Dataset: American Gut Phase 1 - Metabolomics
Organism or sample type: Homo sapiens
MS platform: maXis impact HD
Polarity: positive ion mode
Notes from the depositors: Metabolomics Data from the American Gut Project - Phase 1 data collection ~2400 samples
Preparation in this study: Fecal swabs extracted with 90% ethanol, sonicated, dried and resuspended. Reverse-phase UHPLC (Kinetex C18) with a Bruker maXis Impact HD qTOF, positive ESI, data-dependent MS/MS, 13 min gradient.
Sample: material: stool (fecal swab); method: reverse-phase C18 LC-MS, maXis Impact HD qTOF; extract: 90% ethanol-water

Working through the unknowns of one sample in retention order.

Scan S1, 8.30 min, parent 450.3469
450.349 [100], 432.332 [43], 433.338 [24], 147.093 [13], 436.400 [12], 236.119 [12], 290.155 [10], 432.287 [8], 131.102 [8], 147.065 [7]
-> Mass differences fit H2O to 432.332. Formula: undetermined. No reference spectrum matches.

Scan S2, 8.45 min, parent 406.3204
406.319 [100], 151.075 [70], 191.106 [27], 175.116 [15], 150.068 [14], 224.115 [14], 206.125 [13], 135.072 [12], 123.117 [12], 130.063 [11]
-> By mass alone: 130.063 C9H8N+. Formula: undetermined. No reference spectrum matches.

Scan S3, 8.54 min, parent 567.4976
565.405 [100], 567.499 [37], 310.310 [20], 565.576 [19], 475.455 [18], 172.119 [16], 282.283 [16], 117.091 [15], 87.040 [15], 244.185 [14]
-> By mass alone: 117.091 C6H13O2+. Formula: undetermined. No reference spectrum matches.

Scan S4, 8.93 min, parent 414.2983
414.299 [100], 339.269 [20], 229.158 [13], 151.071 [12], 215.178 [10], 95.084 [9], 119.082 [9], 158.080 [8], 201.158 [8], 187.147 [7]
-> Best ion formula, uncertain: C26H40NO3+. This scan alone may not settle the call.
